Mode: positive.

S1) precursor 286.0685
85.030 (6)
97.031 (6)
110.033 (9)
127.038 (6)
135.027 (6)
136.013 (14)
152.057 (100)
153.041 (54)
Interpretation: Composition C10H17KNO6+; not identified further. Another ion of the same compound would help confirm this. Some main peaks are unassigned, so the spectrum may be mixed. Retention 0.4 min.

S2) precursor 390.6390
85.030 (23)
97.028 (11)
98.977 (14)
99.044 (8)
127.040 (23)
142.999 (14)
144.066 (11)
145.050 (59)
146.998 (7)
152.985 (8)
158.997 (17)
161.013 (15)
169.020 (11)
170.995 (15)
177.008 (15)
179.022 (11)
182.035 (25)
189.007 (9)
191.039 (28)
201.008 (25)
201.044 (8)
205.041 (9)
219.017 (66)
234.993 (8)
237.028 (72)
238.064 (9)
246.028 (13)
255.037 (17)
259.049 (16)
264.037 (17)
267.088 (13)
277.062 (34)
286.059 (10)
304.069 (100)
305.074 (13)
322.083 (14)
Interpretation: Low-mass fragments fit 145.050 C6H9O4+, 144.066 C6H10NO3+, 99.044 C5H7O2+. No confident formula. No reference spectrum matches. Retention 0.5 min.

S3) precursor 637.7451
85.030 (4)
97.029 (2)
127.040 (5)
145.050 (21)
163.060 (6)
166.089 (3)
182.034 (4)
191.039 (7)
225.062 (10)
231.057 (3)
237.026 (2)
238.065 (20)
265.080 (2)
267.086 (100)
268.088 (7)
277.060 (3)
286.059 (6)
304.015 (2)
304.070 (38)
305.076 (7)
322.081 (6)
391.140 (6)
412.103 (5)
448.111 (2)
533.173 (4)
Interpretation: Low-mass fragments fit 163.060 C6H11O5+, 145.050 C6H9O4+, 127.040 C6H7O3+. No confident formula. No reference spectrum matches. Retention 0.5 min.

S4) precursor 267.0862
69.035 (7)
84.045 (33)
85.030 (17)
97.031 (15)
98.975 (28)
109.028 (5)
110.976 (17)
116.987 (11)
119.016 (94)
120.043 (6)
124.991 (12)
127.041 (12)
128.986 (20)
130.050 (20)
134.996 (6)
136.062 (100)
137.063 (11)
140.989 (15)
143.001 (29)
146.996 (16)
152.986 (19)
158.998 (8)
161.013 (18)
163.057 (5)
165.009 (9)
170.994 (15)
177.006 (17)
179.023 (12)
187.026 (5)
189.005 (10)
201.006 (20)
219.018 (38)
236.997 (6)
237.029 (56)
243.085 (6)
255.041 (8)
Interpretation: Low-mass fragments fit 136.062 C5H6N5+, 130.050 C5H8NO3+, 109.028 C6H5O2+, 84.045 C4H6NO+. Possible markers: 136.062 (protonated adenine), 84.045 (glutamate or glutamine fragment). No confident formula. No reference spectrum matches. Retention 0.6 min.

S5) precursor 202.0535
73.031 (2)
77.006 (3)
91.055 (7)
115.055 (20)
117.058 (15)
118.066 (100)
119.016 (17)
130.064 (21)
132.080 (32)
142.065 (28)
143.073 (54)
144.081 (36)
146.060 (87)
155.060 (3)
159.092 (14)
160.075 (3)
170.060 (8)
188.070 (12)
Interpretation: No confident formula. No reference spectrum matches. Retention 1.0 min.

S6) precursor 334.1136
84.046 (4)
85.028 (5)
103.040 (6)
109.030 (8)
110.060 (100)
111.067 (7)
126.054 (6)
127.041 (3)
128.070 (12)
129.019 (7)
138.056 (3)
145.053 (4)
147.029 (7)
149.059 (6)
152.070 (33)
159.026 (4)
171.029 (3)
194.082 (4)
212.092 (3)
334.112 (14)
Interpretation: Low-mass fragments fit 129.019 C5H5O4+, 110.060 C6H8NO+, 103.040 C4H7O3+. No confident formula. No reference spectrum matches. Retention 1.0 min.

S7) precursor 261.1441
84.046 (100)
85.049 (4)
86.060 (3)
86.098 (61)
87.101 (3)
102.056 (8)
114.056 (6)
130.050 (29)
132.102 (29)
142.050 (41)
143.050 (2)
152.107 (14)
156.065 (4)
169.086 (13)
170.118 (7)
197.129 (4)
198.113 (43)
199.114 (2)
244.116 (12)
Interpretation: Composition C11H21N2O5+; not identified further. Retention 1.1 min.

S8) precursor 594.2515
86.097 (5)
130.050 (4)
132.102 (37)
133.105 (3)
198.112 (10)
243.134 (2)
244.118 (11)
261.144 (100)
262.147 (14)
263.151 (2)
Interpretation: Low-mass fragments fit 132.102 C6H14NO2+. Formula candidates: C24H40N3O14+ 0.16. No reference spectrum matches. Retention 1.2 min.

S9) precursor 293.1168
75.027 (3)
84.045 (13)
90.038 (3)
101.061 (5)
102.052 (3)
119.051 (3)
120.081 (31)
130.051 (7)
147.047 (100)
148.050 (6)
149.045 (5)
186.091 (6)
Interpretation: Low-mass fragments fit 149.045 C5H9O5+, 120.081 C8H10N+. Possible markers: 120.081 (phenylalanine immonium). Formula candidates: C11H21N2O5S+ 0.17. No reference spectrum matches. Retention 1.5 min.

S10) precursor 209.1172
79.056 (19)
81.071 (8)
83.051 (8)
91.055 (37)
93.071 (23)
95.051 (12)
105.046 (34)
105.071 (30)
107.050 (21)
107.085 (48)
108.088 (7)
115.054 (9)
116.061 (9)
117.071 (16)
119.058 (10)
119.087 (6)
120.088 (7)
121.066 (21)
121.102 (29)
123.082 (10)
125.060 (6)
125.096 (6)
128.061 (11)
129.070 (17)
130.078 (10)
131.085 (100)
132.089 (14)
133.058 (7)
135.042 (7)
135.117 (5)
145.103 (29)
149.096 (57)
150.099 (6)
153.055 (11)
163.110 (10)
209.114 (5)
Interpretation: [M+H-H2O]+ of C12H18O4; a weak lead is 12-hydroxyjasmonic acid, O=C(O)CC1CCC(=O)C1CC=CCCO or something close to it. This scan alone may not settle the call. (p = 0.60). Retention 3.0 min.
Peak assignments: 81.071 C6H9+; 91.055 C7H7+; 93.071 C7H9+; 105.071 C8H9+; 107.085 C8H11+; 115.054 C9H7+ (C3H10O3 lost); 119.087 C9H11+ (C3H6O3 lost); 121.066 C8H9O+ (C4H8O2 lost); 125.060 C7H9O2+ (C5H8O lost); 125.096 C8H13O+ (C4H4O2 lost); 128.061 C10H8+•; 129.070 C10H9+ (C2H8O3 lost); 131.085 C10H11+ (C2H6O3 lost); 135.117 C10H15+ (C2H2O3 lost); 149.096 C10H13O+ (C2H4O2 lost); 153.055 C8H9O3+ (C4H8 lost)
Chance of each structure for C12H18O4 [M+H-H2O]+: 12-hydroxyjasmonic acid, O=C(O)CC1CCC(=O)C1CC=CCCO, p=0.21; 4'-hydroxyjasmonic acid, CC(O)C=CCC1C(=O)CCC1CC(=O)O, p=0.05; something else, p=0.74

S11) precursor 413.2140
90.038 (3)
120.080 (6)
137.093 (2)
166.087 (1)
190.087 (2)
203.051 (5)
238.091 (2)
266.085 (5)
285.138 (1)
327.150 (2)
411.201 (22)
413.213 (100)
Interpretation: Low-mass fragments fit 166.087 C9H12NO2+, 120.080 C8H10N+. Possible markers: 120.080 (phenylalanine immonium). No confident formula. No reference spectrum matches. Retention 3.3 min.

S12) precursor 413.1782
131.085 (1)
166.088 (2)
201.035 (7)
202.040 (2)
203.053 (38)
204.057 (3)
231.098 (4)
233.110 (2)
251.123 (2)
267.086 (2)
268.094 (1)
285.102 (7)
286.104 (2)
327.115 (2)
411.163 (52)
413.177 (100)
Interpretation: Likely formula C18H30O9 ([M+Na]+, ion C18H30NaO9+). Retention 3.4 min.

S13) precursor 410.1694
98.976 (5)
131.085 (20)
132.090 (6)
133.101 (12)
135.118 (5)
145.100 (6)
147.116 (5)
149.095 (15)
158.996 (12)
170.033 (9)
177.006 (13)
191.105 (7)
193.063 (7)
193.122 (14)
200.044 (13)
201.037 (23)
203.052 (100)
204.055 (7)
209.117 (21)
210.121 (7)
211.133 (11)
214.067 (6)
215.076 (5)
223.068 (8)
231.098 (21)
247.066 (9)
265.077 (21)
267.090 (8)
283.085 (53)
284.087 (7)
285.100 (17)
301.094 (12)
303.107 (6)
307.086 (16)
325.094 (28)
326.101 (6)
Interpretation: Low-mass fragments fit 133.101 C10H13+, 131.085 C10H11+. No confident formula. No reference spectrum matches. Retention 3.4 min.

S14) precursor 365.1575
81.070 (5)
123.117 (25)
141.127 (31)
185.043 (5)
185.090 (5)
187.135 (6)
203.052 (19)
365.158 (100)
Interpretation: Ion formula probably C17H26NaO7+. (p = 0.72). Retention 3.5 min.
Peak assignments: 81.070 C6H9+; 123.117 C9H15+; 141.127 C9H17O+; 185.043 C6H10NaO5+; 203.052 C6H12NaO6+; 365.158 C17H26NaO7+ precursor

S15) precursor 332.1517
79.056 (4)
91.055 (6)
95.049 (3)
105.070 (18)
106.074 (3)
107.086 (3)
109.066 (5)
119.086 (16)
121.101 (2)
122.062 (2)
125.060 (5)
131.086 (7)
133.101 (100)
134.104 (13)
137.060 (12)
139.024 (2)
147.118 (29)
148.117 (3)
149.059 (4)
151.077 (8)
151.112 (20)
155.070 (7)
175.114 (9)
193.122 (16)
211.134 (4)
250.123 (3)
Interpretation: Composition C15H26NO5S+; not identified further. This scan alone may not settle the call. (p = 0.97). Retention 3.5 min.
Peak assignments: 91.055 C7H7+; 105.070 C8H9+; 109.066 C7H9O+; 119.086 C9H11+; 125.060 C7H9O2+; 131.086 C10H11+; 133.101 C10H13+; 137.060 C8H9O2+; 147.118 C11H15+; 151.112 C10H15O+; 155.070 C8H11O3+; 193.122 C12H17O2+

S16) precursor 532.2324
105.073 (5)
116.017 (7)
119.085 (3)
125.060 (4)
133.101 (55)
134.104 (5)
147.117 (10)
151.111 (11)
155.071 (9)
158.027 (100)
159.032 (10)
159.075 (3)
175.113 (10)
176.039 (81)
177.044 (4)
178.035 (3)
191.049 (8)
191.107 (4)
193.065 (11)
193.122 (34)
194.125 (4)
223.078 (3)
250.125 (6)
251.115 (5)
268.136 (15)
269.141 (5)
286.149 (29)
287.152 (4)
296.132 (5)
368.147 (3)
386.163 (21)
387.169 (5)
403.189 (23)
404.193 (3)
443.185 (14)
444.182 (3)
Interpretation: Losses from the precursor: C5H7NO3 to 403.189. Low-mass fragments fit 155.071 C8H11O3+, 147.117 C11H15+, 133.101 C10H13+. No confident formula. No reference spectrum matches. Retention 3.8 min.

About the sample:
Source given for the study: food metagenome
Instrument: maXis
Preparation in this study: Global FoodOmics ethanol extraction; C18 reversed-phase UHPLC; Bruker maXis Impact QTOF, positive polarity data-dependent LC-MS/MS.
Material: baby lima beans
Method: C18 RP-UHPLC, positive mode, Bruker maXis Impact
Extract: ethanol
Setting: food
Food type: Lima_beans_dry_cooked_NS_as_to_fat_added_in_cooking
Title: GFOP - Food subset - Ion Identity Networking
